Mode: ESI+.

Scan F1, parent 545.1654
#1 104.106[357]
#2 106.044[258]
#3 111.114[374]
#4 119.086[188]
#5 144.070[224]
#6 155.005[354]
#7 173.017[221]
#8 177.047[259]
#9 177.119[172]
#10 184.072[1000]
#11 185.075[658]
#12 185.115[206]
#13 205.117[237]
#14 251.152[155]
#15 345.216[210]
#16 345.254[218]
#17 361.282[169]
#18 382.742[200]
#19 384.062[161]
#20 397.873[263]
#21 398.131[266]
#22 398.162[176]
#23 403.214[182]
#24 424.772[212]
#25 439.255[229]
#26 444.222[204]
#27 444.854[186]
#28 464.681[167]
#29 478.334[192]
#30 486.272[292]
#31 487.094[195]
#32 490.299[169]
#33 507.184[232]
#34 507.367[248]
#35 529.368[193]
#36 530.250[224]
By mass alone: 119.086 C9H11+, 104.106 C5H14NO+. No confident formula. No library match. Observed at 823 s.

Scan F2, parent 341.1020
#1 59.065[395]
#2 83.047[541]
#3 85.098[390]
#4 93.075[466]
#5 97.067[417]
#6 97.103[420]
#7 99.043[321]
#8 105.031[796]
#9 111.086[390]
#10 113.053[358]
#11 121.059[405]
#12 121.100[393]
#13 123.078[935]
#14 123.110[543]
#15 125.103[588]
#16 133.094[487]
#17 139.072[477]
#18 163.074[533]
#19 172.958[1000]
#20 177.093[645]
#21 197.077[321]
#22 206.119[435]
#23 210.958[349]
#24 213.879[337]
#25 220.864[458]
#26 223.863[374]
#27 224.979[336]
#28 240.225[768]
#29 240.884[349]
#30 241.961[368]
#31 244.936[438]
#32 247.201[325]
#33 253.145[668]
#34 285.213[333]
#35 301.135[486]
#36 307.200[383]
Ion formula probably C19H17O6+. This scan alone may not settle the call. Some main peaks are unassigned, so the spectrum may be mixed. Observed at 804 s.

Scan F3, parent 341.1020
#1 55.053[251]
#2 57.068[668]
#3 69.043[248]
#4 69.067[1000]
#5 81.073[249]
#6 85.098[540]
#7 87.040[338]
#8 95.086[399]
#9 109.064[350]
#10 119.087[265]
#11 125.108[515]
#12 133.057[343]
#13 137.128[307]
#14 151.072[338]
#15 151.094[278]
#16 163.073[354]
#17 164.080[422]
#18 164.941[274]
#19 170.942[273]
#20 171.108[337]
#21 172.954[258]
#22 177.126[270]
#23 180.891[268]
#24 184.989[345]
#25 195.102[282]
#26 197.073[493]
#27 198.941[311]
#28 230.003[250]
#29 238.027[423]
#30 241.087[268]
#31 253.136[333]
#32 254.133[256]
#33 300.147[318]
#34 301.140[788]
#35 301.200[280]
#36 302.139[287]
Assigned ions: 241.087 C15H13O3+, 109.064 C7H9O+, 95.086 C7H11+, 55.053 C4H7+. Ion formula probably C19H17O6+. Some main peaks are unassigned, so the spectrum may be mixed. Observed at 822 s.

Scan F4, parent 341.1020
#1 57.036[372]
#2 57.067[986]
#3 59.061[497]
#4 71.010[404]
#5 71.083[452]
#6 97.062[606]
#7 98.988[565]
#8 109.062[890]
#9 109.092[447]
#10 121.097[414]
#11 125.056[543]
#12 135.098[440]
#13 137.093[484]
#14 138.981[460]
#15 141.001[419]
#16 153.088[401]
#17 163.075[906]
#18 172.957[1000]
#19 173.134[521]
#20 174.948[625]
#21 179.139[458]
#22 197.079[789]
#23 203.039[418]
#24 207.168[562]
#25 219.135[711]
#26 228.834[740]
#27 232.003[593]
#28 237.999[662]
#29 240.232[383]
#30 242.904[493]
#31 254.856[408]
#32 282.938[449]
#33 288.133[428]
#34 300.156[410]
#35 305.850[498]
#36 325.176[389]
Ion formula probably C19H17O6+. This scan alone may not settle the call. Some main peaks are unassigned, so the spectrum may be mixed. Observed at 811 s.

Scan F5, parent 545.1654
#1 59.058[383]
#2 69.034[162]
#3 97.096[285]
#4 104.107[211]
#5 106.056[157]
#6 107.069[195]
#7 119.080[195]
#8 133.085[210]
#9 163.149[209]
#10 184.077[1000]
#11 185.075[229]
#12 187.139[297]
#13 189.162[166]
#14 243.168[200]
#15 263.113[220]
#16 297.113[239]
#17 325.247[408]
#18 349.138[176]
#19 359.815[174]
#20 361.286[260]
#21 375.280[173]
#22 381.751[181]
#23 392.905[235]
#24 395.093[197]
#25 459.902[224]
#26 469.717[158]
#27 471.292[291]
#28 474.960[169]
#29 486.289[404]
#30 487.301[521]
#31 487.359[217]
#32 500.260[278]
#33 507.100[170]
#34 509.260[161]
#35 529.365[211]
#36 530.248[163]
By mass alone: 163.149 C12H19+, 119.080 C4H11N2O2+, 104.107 C5H14NO+, 69.034 C4H5O+. No confident formula. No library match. Observed at 820 s.

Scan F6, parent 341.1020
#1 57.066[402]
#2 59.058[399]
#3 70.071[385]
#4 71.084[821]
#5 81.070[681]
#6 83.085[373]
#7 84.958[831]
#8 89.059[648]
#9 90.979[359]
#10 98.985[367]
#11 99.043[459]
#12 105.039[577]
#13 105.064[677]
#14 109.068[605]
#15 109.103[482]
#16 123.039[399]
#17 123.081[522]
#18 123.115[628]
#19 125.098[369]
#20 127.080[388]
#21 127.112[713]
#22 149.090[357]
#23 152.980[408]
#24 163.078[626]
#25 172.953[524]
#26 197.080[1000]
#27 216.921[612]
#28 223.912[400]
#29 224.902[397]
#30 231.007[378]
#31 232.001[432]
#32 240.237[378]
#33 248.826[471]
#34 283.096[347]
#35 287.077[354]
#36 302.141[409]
Ion formula probably C19H17O6+. This scan alone may not settle the call. Some main peaks are unassigned, so the spectrum may be mixed. Observed at 818 s.

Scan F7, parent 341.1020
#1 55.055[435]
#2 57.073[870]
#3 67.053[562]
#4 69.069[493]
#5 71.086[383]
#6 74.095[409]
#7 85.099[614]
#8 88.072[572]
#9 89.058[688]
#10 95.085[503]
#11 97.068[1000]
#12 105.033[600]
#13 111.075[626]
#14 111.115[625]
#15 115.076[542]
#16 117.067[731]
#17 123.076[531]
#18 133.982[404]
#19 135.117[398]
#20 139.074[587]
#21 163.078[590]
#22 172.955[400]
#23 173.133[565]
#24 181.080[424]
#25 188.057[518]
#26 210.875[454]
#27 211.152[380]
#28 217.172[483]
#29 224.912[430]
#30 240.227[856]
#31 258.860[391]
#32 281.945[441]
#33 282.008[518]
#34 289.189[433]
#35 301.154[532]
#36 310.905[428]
Ion formula probably C19H17O6+. This scan alone may not settle the call. Some main peaks are unassigned, so the spectrum may be mixed. Observed at 815 s.

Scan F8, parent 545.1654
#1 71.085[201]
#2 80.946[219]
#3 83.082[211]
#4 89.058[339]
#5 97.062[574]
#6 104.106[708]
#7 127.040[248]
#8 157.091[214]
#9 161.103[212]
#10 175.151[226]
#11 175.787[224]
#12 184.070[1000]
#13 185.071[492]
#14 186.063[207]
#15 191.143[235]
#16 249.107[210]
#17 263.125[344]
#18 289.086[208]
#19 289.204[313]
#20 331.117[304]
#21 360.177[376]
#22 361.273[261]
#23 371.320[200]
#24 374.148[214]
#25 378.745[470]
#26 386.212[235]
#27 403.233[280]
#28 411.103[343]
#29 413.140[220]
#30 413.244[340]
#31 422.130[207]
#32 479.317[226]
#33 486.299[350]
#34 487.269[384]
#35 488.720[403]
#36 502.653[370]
By mass alone: 104.106 C5H14NO+, 89.058 C4H9O2+, 71.085 C5H11+. No confident formula. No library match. Observed at 830 s.

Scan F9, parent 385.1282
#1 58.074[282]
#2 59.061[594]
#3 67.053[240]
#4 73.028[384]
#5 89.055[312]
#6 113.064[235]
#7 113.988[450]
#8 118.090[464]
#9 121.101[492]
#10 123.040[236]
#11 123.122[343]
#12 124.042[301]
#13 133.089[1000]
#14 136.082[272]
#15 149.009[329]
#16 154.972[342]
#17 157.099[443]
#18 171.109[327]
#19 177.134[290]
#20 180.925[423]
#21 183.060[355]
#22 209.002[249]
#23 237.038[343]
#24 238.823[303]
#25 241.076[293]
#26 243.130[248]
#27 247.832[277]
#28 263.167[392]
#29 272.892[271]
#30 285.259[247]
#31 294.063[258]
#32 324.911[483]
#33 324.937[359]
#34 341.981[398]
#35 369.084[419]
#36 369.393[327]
Losses from the precursor: C3H9NO2 to 294.063. By mass alone: 121.101 C9H13+, 73.028 C3H5O2+, 67.053 C5H7+. No confident formula. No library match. Observed at 810 s.

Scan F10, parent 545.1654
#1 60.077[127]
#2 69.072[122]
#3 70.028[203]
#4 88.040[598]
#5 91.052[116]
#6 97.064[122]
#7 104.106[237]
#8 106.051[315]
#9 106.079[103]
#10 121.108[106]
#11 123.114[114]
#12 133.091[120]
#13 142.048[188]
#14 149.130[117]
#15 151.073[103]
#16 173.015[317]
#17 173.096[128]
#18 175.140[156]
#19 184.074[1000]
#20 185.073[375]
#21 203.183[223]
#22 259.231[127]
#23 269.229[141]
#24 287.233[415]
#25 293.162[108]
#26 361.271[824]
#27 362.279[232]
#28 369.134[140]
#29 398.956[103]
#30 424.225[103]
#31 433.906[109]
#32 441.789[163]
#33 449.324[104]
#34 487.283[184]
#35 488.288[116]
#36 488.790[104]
Losses from the precursor: C6H8O6 to 369.134. By mass alone: 104.106 C5H14NO+, 88.040 C3H6NO2+, 70.028 C3H4NO+. No confident formula. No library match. Observed at 802 s.

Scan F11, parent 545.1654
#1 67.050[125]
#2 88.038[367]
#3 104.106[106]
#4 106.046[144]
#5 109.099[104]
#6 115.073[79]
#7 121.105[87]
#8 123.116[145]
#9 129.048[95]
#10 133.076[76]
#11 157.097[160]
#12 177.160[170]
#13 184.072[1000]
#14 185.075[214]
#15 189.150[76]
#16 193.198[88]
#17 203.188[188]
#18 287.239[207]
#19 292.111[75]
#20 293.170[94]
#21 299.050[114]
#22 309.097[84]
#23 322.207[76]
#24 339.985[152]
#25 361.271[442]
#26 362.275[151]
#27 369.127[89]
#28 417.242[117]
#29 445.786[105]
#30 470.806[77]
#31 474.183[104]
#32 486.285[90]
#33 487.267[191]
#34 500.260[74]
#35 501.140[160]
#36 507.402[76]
By mass alone: 123.116 C9H15+. No confident formula. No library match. Observed at 806 s.

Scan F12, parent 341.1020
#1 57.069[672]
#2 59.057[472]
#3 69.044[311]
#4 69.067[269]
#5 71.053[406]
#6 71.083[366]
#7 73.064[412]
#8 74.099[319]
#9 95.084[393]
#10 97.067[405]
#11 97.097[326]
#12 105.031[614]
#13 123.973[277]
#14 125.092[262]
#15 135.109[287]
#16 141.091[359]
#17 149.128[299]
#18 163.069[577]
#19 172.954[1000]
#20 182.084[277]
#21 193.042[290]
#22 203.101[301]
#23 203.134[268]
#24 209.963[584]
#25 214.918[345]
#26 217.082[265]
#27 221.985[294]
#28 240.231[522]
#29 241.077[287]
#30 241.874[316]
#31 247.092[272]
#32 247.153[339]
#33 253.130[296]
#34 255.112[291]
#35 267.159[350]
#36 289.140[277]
Ion formula probably C19H17O6+. This scan alone may not settle the call. Some main peaks are unassigned, so the spectrum may be mixed. Observed at 801 s.

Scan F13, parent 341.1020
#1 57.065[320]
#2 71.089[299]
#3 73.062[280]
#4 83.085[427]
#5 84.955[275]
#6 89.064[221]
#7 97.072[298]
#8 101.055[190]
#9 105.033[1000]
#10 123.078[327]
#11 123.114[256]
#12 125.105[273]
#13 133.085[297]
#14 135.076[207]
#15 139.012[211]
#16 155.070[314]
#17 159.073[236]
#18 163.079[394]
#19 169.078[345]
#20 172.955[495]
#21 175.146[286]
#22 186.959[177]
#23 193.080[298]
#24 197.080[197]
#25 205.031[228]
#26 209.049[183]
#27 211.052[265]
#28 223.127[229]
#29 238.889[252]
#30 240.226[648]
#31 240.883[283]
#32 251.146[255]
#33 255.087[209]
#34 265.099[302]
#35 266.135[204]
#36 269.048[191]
Fragments: 155.070 C8H11O3+, 105.033 C7H5O+. Ion formula probably C19H17O6+. Some main peaks are unassigned, so the spectrum may be mixed. Observed at 808 s.

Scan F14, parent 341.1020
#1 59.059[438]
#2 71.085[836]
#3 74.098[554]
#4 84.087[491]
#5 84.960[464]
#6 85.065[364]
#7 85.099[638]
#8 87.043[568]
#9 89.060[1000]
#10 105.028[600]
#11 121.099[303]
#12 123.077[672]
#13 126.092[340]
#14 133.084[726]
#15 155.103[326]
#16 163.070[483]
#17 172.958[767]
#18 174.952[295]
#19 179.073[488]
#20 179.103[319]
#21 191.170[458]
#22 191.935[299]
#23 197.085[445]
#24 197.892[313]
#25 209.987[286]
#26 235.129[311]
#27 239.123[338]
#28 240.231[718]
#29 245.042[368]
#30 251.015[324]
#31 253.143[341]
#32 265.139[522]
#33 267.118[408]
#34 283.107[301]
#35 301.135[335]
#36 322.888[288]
By mass alone: 89.060 C4H9O2+, 87.043 C4H7O2+, 71.085 C5H11+, 59.059 C2H7N2+. No confident formula. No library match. Observed at 825 s.

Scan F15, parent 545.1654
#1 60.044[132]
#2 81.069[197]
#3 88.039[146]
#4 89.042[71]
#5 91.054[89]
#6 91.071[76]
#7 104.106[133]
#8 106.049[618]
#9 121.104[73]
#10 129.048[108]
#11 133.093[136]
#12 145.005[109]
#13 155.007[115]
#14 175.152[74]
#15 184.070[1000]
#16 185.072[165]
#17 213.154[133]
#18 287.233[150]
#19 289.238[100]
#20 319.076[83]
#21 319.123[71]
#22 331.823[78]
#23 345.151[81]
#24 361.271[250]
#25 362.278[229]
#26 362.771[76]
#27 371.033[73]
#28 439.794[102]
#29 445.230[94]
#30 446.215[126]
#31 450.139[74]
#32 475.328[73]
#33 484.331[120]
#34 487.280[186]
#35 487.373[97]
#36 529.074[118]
By mass alone: 106.049 C3H8NO3+, 104.106 C5H14NO+, 88.039 C3H6NO2+, 81.069 C6H9+, 60.044 C2H6NO+. No confident formula. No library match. Observed at 809 s.

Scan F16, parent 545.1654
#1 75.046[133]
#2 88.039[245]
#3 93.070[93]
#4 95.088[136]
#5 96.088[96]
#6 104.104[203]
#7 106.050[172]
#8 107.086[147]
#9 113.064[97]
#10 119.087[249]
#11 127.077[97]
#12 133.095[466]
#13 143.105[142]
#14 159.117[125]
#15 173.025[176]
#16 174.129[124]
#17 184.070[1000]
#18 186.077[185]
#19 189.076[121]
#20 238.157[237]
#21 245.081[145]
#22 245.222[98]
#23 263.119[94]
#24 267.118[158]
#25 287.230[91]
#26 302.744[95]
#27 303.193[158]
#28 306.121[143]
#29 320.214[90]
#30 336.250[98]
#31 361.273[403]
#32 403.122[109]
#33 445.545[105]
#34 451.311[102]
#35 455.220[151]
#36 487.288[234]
By mass alone: 159.117 C12H15+, 107.086 C8H11+, 106.050 C3H8NO3+, 93.070 C7H9+, 88.039 C3H6NO2+. No confident formula. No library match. Observed at 816 s.

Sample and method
Species: Homo sapiens
Mass spectrometer: 6520 Quadrupole Time-of-Flight LC/MS
Study design: In vitro metabolism of curcumin by human liver microsomes, analysed by LC-MS to detect curcumin metabolites.
Preparation in this study: Curcumin incubated with human liver microsomes in vitro; analysed by LC-QTOF MS on an Agilent 6520.
Sample: material: human liver microsomes; treatment: curcumin; setting: in vitro incubation
Study: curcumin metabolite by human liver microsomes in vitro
